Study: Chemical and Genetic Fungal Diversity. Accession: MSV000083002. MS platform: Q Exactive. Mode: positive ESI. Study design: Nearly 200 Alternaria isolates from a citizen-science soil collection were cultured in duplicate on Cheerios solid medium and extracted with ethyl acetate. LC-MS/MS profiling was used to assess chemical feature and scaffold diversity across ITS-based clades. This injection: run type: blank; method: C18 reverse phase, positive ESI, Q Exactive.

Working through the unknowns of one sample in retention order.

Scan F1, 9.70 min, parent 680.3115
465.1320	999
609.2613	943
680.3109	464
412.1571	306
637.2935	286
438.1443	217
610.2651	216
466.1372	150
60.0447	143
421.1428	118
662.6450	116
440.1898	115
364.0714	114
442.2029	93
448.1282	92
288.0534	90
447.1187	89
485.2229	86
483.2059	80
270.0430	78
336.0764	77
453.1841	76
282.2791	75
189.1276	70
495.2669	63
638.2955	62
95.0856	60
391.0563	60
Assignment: Fragments with one fitting formula: 95.0856 C7H11+, 60.0447 C2H6NO+.

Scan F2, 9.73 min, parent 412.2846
214.1074	999
182.1176	685	C10H16NO2+
412.2845	621	C26H38NO3+ (precursor)
394.2738	274	C26H36NO2+ loss of H2O
170.1176	167	C9H16NO2+
213.1638	139	C16H21+ loss of C10H17NO3
225.1638	103	C17H21+ loss of C9H17NO3
196.0967	102	C10H14NO3+
231.1743	94	C16H23O+ loss of C10H15NO2
143.0856	93	C11H11+
384.2899	86	C25H38NO2+ loss of CO
217.1950	78	C16H25+ loss of C10H13NO3
196.1333	74	C11H18NO2+
215.1107	69
224.1645	62	C13H22NO2+ loss of C13H16O
395.2772	49
183.1208	48
201.1638	47	C15H21+
109.1012	43	C8H13+
119.0856	42	C9H11+
243.1742	40
97.0648	39
95.0855	35
161.1325	33
199.1483	33
140.0342	31
355.2135	31
Assignment: Ion formula C26H38NO3+; adduct and structure open. Likely class: Prenol lipids. Estimated probability 0.99.

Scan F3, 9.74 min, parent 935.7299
935.7291	999	C57H100NaO8+ (precursor)
283.2632	160	C18H35O2+
81.0699	123	C6H9+
335.2195	117	C18H32NaO4+
655.4893	115	C39H68NaO6+
309.2786	109	C20H37O2+
95.0856	102	C7H11+
67.0544	84	C5H7+
653.4759	83
654.4780	66
69.0700	66	C5H9+
337.2350	62	C18H34NaO4+
109.1012	62	C8H13+
83.0856	55	C6H11+
121.1012	54	C9H13+
639.4950	54	C39H68NaO5+
107.0856	43	C8H11+
93.0699	43	C7H9+
284.2682	39
617.5129	38
71.0855	33	C5H11+
333.2026	33	C18H30NaO4+
135.1169	32	C10H15+
310.2831	32
79.0542	29	C6H7+
656.4933	29
339.2891	27	C21H39O3+
123.1169	27	C9H15+
Assignment: Best ion formula, uncertain: C57H100NaO8+. This ion alone may not settle the call. Estimated probability 0.66.

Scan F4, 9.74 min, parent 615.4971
615.4976	999	C39H67O5+ (precursor)
306.2796	345
95.0856	277	C7H11+
81.0699	258	C6H9+
67.0544	193	C5H7+
109.1012	173	C8H13+
93.0700	125	C7H9+
121.1014	124	C9H13+
69.0700	124	C5H9+
135.1166	121	C10H15+
147.1172	111	C11H15+
83.0856	102	C6H11+
337.2748	91	C21H37O3+
62.0603	89
107.0856	84	C8H11+
335.2593	84	C21H35O3+
324.2910	83
597.4879	81	C39H65O4+ loss of H2O
105.0701	78	C8H9+
161.1325	75	C12H17+
119.0857	71	C9H11+
145.1013	71	C11H13+
133.1012	70	C10H13+
261.2220	65	C18H29O+
123.1169	64	C9H15+
149.1328	64	C11H17+
55.0546	56	C4H7+
97.1012	56	C7H13+
Assignment: Best ion formula, uncertain: C39H67O5+. A better scan would help confirm this. Estimated probability 0.87.

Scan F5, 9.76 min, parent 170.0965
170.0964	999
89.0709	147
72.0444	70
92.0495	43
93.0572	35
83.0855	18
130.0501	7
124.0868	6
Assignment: Ion formula C12H12N+; adduct and structure open.

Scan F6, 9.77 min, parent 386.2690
386.2686	999	C24H36NO3+ (precursor)
214.1074	921
368.2582	561	C24H34NO2+ loss of H2O
170.1176	447	C9H16NO2+
173.1325	269	C13H17+
196.1333	234	C11H18NO2+ loss of C13H18O
191.1795	160	C14H23+ loss of C10H13NO3
175.1482	95	C13H19+
369.2615	95
196.0968	84	C10H14NO3+ loss of C14H22
199.1481	80	C15H19+ loss of C9H17NO3
215.1109	68
182.1177	65	C10H16NO2+
189.1639	61	C14H21+ loss of C10H15NO3
95.0855	50	C7H11+
311.1880	48
358.2739	45	C23H36NO2+ loss of CO
119.0856	44	C9H11+
217.1587	40	C15H21O+ loss of C9H15NO2
147.1168	39	C11H15+
135.1169	37
171.1207	30
Assignment: Ion C24H36NO3+, likely [M+H]+ of C24H35NO3; structure open. Estimated probability 0.92.

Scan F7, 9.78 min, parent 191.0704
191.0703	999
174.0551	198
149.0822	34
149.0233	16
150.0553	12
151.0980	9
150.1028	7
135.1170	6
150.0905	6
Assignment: Ion formula C11H11O3+; adduct and structure open. A better scan would help confirm this.

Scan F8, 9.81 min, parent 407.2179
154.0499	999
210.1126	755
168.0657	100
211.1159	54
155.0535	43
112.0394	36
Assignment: Best ion formula, uncertain: C24H32NaO4+. This ion alone may not settle the call. Much of the strong signal is not assigned to this ion.
